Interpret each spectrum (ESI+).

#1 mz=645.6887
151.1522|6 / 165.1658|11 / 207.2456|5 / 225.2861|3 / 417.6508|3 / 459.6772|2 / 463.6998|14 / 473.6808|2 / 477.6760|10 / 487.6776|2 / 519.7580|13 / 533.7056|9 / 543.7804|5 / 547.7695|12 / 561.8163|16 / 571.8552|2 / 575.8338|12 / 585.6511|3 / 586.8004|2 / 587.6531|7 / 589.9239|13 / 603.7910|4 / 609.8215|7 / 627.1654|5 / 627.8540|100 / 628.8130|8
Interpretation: Likely inorganic or metal-containing ion. Elutes at 71.1 min.

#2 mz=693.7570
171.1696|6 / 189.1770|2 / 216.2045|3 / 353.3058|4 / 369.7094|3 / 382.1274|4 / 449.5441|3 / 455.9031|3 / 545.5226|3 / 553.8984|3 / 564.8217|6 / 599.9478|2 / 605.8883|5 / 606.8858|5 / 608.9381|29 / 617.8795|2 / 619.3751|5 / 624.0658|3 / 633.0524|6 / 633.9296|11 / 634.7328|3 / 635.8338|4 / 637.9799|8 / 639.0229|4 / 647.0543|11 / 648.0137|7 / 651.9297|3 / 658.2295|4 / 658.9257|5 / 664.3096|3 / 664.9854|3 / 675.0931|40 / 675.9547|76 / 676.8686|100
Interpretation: Likely inorganic or metal-containing ion. Elutes at 71.1 min.

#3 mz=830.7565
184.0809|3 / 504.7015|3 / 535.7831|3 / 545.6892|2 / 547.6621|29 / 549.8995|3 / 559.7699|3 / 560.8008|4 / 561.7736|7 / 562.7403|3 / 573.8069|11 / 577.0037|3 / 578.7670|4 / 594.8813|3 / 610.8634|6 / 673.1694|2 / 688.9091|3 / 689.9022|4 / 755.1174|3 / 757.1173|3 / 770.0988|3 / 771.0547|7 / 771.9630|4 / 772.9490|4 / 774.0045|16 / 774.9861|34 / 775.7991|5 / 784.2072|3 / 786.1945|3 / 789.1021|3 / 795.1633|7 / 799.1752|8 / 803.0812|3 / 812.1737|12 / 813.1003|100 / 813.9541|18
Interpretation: Tentative composition C53H100NO5+. A better scan would help confirm this. Elutes at 71.1 min.

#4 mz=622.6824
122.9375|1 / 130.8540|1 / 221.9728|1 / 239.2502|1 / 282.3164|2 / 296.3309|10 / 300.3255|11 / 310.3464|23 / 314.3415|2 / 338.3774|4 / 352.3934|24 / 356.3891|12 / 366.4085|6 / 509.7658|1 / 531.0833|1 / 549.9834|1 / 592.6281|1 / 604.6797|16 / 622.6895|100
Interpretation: Fragments: 366.4085 C25H52N+, 356.3891 C23H50NO+, 352.3934 C24H50N+, 310.3464 C21H44N+, 300.3255 C19H42NO+, 296.3309 C20H42N+. C42H88NO+; most likely C42H87NO as [M+H]+. No structure assigned. Elutes at 71.2 min.

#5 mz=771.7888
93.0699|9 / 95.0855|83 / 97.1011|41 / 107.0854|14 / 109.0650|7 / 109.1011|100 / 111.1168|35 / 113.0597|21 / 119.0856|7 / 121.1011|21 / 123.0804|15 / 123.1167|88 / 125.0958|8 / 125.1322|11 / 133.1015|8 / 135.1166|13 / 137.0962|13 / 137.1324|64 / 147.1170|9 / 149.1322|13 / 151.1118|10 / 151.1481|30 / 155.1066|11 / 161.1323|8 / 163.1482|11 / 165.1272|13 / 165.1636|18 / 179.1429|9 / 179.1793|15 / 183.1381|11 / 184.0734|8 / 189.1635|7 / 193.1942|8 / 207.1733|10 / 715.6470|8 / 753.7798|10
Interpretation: Mass differences fit H2O to 753.7798. Small ions: 137.1324 C10H17+, 123.1167 C9H15+, 109.1011 C8H13+, 97.1011 C7H13+, 95.0855 C7H11+. Elutes at 71.2 min.

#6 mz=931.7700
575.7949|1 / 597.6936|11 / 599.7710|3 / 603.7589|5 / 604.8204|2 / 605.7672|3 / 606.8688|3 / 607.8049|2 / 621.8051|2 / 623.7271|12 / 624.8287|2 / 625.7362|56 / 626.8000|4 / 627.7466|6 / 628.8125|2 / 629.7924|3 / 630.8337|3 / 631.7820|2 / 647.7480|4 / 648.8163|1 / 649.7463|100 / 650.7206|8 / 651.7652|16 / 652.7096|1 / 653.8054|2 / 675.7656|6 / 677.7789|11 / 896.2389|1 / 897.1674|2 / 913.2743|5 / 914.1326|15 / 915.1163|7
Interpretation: The ion is C59H104NaO6+. A better scan would help confirm this. Elutes at 71.3 min.

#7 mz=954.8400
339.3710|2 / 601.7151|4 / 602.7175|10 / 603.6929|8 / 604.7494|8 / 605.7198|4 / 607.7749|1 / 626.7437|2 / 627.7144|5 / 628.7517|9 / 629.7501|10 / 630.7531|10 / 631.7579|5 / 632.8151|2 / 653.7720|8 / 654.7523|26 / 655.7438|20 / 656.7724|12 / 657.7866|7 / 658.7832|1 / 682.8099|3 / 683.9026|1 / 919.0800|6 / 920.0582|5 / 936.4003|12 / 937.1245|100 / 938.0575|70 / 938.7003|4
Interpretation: Tentative composition C61H112NO6+. A better scan would help confirm this. Some main peaks are unassigned, so the spectrum may be mixed. Elutes at 71.3 min.

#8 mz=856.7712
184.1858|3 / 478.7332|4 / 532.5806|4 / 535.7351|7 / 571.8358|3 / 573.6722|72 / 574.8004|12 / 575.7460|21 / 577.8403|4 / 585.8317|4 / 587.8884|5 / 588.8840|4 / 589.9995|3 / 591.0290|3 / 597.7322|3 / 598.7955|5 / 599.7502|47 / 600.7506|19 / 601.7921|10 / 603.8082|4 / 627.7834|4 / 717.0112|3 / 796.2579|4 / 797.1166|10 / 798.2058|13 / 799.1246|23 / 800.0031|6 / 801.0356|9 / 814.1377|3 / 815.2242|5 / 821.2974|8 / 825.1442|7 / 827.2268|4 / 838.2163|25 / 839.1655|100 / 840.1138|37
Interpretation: Tentative composition C55H102NO5+. A better scan would help confirm this. Elutes at 71.3 min.

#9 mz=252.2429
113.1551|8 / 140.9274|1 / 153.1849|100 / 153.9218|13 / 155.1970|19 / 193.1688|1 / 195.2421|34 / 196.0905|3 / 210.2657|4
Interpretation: The ion is C15H30N3+. A better scan would help confirm this. Some main peaks are unassigned, so the spectrum may be mixed. Elutes at 71.3 min.

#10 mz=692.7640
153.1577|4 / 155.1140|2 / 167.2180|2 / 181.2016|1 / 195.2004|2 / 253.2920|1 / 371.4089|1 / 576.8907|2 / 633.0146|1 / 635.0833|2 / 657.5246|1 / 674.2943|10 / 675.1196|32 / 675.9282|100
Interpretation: Likely inorganic or metal-containing ion. Elutes at 71.4 min.

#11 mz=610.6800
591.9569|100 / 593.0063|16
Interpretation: Likely inorganic or metal-containing ion. A better scan would help confirm this. Elutes at 71.4 min.

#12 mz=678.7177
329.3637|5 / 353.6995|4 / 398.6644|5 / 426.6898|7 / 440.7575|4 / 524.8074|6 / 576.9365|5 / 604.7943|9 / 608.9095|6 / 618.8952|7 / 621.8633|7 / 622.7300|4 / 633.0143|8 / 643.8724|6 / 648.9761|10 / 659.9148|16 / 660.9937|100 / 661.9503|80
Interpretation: Likely inorganic or metal-containing ion. Elutes at 71.4 min.

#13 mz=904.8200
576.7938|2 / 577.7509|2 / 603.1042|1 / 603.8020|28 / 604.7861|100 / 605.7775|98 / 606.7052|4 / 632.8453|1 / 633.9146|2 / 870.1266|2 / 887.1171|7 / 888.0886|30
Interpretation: Tentative composition C57H108NO6+. What was isolated is the M+2 isotope of that ion. Elutes at 71.4 min.

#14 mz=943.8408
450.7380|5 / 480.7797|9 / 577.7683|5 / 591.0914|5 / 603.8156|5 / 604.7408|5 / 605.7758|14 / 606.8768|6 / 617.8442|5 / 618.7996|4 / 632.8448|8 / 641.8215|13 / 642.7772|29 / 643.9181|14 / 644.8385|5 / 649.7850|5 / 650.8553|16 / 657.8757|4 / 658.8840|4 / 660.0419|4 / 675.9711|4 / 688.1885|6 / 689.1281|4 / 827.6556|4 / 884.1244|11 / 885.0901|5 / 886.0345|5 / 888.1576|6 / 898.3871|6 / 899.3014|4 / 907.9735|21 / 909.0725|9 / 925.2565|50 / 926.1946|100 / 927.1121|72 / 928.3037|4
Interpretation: Tentative composition C59H111N2O6+. This ion alone may not settle the call. Some main peaks are unassigned, so the spectrum may be mixed. Elutes at 71.5 min.

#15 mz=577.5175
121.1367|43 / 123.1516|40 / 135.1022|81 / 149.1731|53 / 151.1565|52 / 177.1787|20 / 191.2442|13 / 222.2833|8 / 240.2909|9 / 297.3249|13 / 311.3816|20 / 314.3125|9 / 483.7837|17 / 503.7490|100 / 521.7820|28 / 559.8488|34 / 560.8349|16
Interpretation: The ion is C37H69O4+. A better scan would help confirm this. Elutes at 71.6 min.

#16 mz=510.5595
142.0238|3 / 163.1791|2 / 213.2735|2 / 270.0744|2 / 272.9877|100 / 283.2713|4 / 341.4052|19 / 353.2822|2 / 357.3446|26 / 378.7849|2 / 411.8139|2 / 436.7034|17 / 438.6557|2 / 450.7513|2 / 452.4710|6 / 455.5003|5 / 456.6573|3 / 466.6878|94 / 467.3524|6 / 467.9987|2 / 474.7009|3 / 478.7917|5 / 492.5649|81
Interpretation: Likely inorganic or metal-containing ion. Elutes at 71.6 min.

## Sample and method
Source: Homo sapiens
Instrument: LTQ Orbitrap Velos
This injection: material: primary human airway epithelial cells; time: 36 h; method: lipidomics LC-MS/MS positive mode, HSS T3 column, LTQ Orbitrap Velos; treatment: mock infection
Dataset: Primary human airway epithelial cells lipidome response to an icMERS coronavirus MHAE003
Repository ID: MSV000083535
